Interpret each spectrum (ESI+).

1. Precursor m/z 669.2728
strong [> 25 %]: 669.273 [precursor] | medium [5–25 %]: 169.100 [C13H13+] 227.142 [C16H19O+] 337.104 353.097 549.229 550.232 609.254 [C30H41O13+ (H5NaO2 lost)] | weak [≤ 5 %]: 115.055 143.089 287.164 [C18H23O3+] 339.107 354.114 369.162 429.190 489.208 [C24H34NaO9+ (C6H12O6 lost)] 610.272 611.256
Best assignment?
Tentative composition C30H46NaO15+. A better scan would help confirm this. Estimated probability 0.81. Eluted at 4.6 min.

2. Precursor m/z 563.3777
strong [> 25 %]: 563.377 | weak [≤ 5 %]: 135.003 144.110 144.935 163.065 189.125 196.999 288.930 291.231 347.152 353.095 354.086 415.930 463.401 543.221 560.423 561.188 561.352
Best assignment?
Ion formula C27H56NaO10+; adduct and structure open. This ion alone may not settle the call. Eluted at 4.6 min.

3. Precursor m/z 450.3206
strong [> 25 %]: 414.301 [C26H40NO3+ (2 H2O lost)] | medium [5–25 %]: 145.103 161.132 [C12H17+] 163.139 173.132 [C13H17+] 215.176 232.103 281.109 339.271 340.274 [C24H36O+•] 414.255 415.272 415.308 [C26H41NO3+•] 416.257 417.311 432.310 [C26H42NO4+ (H2O lost)] 433.312 447.253
Which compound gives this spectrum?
Likely formula C26H43NO5 ([M+H]+, ion C26H44NO5+). Class: Steroids and steroid derivatives. Estimated probability 0.90. Eluted at 4.6 min.
Structure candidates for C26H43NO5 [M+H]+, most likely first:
  glycodeoxycholic acid, CC(CCC(=O)NCC(=O)O)C1CCC2C3CCC4CC(O)CCC4(C)C3CC(O)C12C 0.26
  Glycohyodeoxycholic acid, CC(CCC(=O)NCC(=O)O)C1CCC2C3CC(O)C4CC(O)CCC4(C)C3CCC12C 0.06
  other 0.68

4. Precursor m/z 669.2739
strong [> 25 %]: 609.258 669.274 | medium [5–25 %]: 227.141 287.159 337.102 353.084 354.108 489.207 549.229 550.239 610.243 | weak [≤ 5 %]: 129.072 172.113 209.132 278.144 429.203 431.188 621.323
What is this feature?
Tentative composition C30H46NaO15+. A better scan would help confirm this. Eluted at 4.6 min.

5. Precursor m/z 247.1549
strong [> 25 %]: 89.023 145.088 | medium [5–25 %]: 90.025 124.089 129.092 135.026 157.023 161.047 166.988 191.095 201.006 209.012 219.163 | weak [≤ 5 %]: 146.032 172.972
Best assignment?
Ion formula C12H23O5+; adduct and structure open. A better scan would help confirm this. Eluted at 4.6 min.

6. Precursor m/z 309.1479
strong [> 25 %]: 162.068 [C10H10O2+•] 309.148 [precursor] | medium [5–25 %]: 107.049 [C7H7O+] 119.047 133.064 [C9H9O+ (C11H12O2 lost)] 137.059 [C8H9O2+ (C12H12O lost)] 147.044 [C9H7O2+ (C11H14O lost)] 161.060 179.081 187.075 [C12H11O2+ (C8H10O lost)] 216.117 229.083 235.075 [C16H11O2+ (C4H10O lost)] 236.080 255.106 267.101 [C17H15O3+ (C3H6 lost)] 268.110 [C17H16O3+•] 277.132
Which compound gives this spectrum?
Tentative composition C20H21O3+. Estimated probability 0.89. Eluted at 4.6 min.

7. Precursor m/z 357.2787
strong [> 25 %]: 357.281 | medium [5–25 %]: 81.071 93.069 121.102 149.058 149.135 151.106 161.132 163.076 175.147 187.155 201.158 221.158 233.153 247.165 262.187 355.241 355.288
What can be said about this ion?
Low-mass fragments fit 161.132 C12H17+, 93.069 C7H9+. No formula scored well. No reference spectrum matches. Eluted at 4.7 min.

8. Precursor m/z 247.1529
strong [> 25 %]: 89.023 [C3H5O3+ (C9H18O2 lost)] 173.081 | medium [5–25 %]: 107.035 117.018 [C4H5O4+ (C8H18O lost)] 128.983 135.027 145.063 145.083 146.091 191.093 | weak [≤ 5 %]: 90.023 136.030 185.046 192.103 215.022 215.092 219.054
Annotation?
Likely formula C12H22O5 ([M+H]+, ion C12H23O5+). A better scan would help confirm this. Estimated probability 0.72. Eluted at 4.7 min.
Structure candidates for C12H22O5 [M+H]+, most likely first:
  butyl 2-(2-butoxy-2-oxoethoxy)acetate, CCCCOC(=O)COCC(=O)OCCCC 0.27
  dibutyl (s)-malate, CCCCOC(=O)CC(O)C(=O)OCCCC 0.09
  butyl 2-[2-(2-methylpropoxy)-2-oxoethoxy]acetate, CCCCOC(=O)COCC(=O)OCC(C)C 0.03
  other 0.61

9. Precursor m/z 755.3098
strong [> 25 %]: 365.136 695.285 [C32H48NaO15+ (C2H4O2 lost)] 755.308 [precursor] | medium [5–25 %]: 167.082 195.117 [C15H15+] 253.157 [C18H21O+] 366.134 455.208 [C17H36NaO12+] 515.230 576.250 [C28H41NaO11+•] 635.257 696.286 | weak [≤ 5 %]: 169.098 367.179 575.235 637.263 697.292 751.437
What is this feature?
Ion formula C34H52NaO17+; adduct and structure open. A better scan would help confirm this. Estimated probability 0.91. Eluted at 4.8 min.

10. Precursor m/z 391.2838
strong [> 25 %]: 327.268 [C23H35O+ (CH2O2 + H2O lost)] 355.263 [C24H35O2+ (2 H2O lost)] 373.273 [C24H37O3+ (H2O lost)] 391.285 [precursor] | medium [5–25 %]: 161.132 [C12H17+] 215.178 [C16H23+ (C8H16O4 lost)] 309.257 [C23H33+ (CH6O4 lost)] 310.261 328.273 337.251 [C24H33O+ (3 H2O lost)] 356.265 374.278 | weak [≤ 5 %]: 133.100 135.116 [C10H15+] 147.117 [C11H15+] 159.117 [C12H15+] 173.131 338.256
What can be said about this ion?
[M+H]+ of C24H38O4; best candidate, uncertain: 12-Ketolithocholic acid, CC(CCC(=O)O)C1CCC2C3CCC4CC(O)CCC4(C)C3CC(=O)C12C. Class: Steroids and steroid derivatives. Estimated probability 0.59. Eluted at 4.8 min.
Structure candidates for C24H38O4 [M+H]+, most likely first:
  12-Ketolithocholic acid, CC(CCC(=O)O)C1CCC2C3CCC4CC(O)CCC4(C)C3CC(=O)C12C 0.59
  CC(CCC(=O)O)C1CCC2C3CCC4CCCCC4(C)C3C(=O)C(O)C12C 0.07
  3beta-Hydroxy-11-oxo-5beta-cholan-24-oic Acid, CC(CCC(=O)O)C1CCC2C3CCC4CC(O)CCC4(C)C3C(=O)CC12C 0.04
  3a,7k-chenodeoxy-cholic-acid, CC(CCC(=O)O)C1CCC2C3C(=O)CC4CC(O)CCC4(C)C3CCC12C 0.04
  7beta-Hydroxy-12-oxo-5beta-cholan-24-oic Acid, CC(CCC(=O)O)C1CCC2C3C(O)CC4CCCCC4(C)C3CC(=O)C12C 0.04
  other 0.22

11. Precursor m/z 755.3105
strong [> 25 %]: 695.285 [C32H48NaO15+ (C2H4O2 lost)] 755.311 [precursor] | medium [5–25 %]: 195.118 253.157 313.182 365.136 455.204 [C24H32NaO7+] 575.252 635.271 [C32H43O13+ (C2H9NaO4 lost)] 636.273 696.297 753.461 | weak [≤ 5 %]: 95.050 366.138 515.205 515.232 516.228 [C26H37NaO9+•] 697.295
Which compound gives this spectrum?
Ion formula C34H52NaO17+; adduct and structure open. A better scan would help confirm this. Estimated probability 0.91. Eluted at 4.8 min.

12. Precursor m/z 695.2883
strong [> 25 %]: 635.268 695.289 [precursor] | medium [5–25 %]: 121.061 [C6H10NaO+] 129.073 173.095 [C12H13O+] 221.127 253.117 351.212 [C18H32NaO5+] 359.227 366.136 381.162 [C30H21+] 389.168 455.209 515.223 [C26H36NaO9+ (C6H12O6 lost)] 575.251 577.832 616.375 636.270
What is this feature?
Ion formula C32H48NaO15+; adduct and structure open. A better scan would help confirm this. Estimated probability 0.92. Eluted at 4.8 min.

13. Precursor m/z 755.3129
strong [> 25 %]: 755.310 [precursor] | medium [5–25 %]: 253.161 635.274 695.291 [C34H47O15+ (H5NaO2 lost)] 696.296 | weak [≤ 5 %]: 173.101 180.090 195.113 199.116 313.180 [C20H25O3+] 335.165 395.181 [C22H28NaO5+] 455.204 [C24H32NaO7+] 515.225 [C26H36NaO9+] 575.243 [C28H40NaO11+ (C6H12O6 lost)] 576.261 636.280 637.268
What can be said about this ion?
Tentative composition C34H52NaO17+. A better scan would help confirm this. Estimated probability 0.88. Eluted at 4.8 min.

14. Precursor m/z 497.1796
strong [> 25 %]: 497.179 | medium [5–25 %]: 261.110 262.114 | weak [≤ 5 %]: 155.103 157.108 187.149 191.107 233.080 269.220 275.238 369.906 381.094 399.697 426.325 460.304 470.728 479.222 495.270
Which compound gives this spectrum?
Tentative composition C25H30NaO9+. A better scan would help confirm this. Eluted at 4.8 min.

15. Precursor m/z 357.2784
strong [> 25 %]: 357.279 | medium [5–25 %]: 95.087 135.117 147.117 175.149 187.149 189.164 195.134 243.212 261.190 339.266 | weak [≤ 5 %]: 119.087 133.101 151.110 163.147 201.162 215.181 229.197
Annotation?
Ion formula C24H37O2+; adduct and structure open. Eluted at 4.8 min.

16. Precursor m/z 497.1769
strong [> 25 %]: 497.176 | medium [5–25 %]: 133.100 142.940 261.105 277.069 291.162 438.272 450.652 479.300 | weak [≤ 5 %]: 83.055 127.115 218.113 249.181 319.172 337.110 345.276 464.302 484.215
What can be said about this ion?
Low-mass fragments fit 133.100 C10H13+. No formula scored well. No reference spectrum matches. Eluted at 4.9 min.

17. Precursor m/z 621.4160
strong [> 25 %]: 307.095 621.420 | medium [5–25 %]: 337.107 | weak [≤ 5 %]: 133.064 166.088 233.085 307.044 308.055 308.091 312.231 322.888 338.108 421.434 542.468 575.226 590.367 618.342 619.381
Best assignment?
Tentative composition C30H62NaO11+. This ion alone may not settle the call. Eluted at 4.9 min.

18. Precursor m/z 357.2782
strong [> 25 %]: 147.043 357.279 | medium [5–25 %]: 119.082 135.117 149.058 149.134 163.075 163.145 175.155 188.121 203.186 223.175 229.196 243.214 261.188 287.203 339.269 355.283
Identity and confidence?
Tentative composition C24H37O2+. Eluted at 4.9 min.

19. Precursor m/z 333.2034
strong [> 25 %]: 149.059 [C9H9O2+ (C9H21NaO2 lost)] 333.202 [precursor] | medium [5–25 %]: 81.069 [C6H9+] 105.032 [C7H5O+] 149.016 150.062 221.120 239.159 256.168 273.173 279.148 279.234 291.236 291.694 | weak [≤ 5 %]: 95.085 [C7H11+] 123.076 294.169 331.228
Annotation?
Tentative composition C18H30NaO4+. Estimated probability 0.52. Eluted at 4.9 min.

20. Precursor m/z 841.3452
strong [> 25 %]: 781.325 841.346 [precursor] | medium [5–25 %]: 279.171 [C18H24NaO+] 355.264 [C24H35O2+] 373.270 391.284 [C24H39O4+] 481.222 [C19H38NaO12+] 601.266 661.284 721.309 782.317 | weak [≤ 5 %]: 193.102 209.132 [C16H17+] 339.196 [C22H27O3+] 449.242 541.235 [C19H41O17+] 722.297 838.459
What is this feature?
Tentative composition C38H58NaO19+. A better scan would help confirm this. Estimated probability 0.82. Eluted at 4.9 min.

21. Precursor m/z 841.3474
strong [> 25 %]: 841.348 [precursor] | medium [5–25 %]: 279.174 [C20H23O+] 481.218 [C26H34NaO7+] 661.295 721.300 722.313 781.326 782.334 | weak [≤ 5 %]: 119.089 181.101 [C14H13+] 195.112 221.135 339.195 [C22H27O3+] 340.194 541.242 [C21H42NaO14+] 601.261 [C30H42NaO11+] 662.274 783.329
Best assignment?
Tentative composition C38H58NaO19+. A better scan would help confirm this. Estimated probability 0.75. Eluted at 5.0 min.

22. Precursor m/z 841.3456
strong [> 25 %]: 841.343 [precursor] | medium [5–25 %]: 221.129 279.174 [C20H23O+] 339.196 [C22H27O3+] 411.254 [C26H35O4+] 601.269 661.275 721.310 781.321 [C36H54NaO17+ (C2H4O2 lost)] 782.324 | weak [≤ 5 %]: 179.081 195.116 [C15H15+] 421.196 [C24H30NaO5+] 445.216 481.212 [C17H37O15+] 541.248 602.265 [C30H43NaO11+•] 722.314
Identity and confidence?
Tentative composition C38H58NaO19+. A better scan would help confirm this. Estimated probability 0.81. Eluted at 5.0 min.

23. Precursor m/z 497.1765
strong [> 25 %]: 497.178 [precursor] | medium [5–25 %]: 277.067 [C12H14NaO6+] | weak [≤ 5 %]: 105.032 [C7H5O+] 109.063 129.051 [C4H10NaO3+] 171.042 [C11H7O2+] 173.129 209.139 233.077 [C11H14NaO4+] 261.111 [C15H17O4+] 278.070 303.197 375.139 [C18H24NaO7+ (C7H6O2 lost)] 381.098 433.243 443.281 477.336 495.329
Which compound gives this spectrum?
Tentative composition C25H30NaO9+. A better scan would help confirm this. Estimated probability 0.82. Eluted at 5.0 min.

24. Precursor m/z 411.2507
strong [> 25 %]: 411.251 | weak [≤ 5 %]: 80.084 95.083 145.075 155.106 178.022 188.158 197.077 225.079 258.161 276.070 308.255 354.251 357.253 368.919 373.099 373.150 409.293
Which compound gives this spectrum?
Tentative composition C24H36NaO4+. A better scan would help confirm this. Eluted at 5.0 min.

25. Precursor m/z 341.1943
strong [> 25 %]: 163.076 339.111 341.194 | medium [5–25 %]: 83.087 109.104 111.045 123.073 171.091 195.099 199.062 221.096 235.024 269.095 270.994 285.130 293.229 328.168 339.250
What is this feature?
Tentative composition C18H29O6+. A better scan would help confirm this. Eluted at 5.0 min.

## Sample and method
Source: Homo sapiens
MS platform: maXis
Material: feces
Title: Danone fermentation study
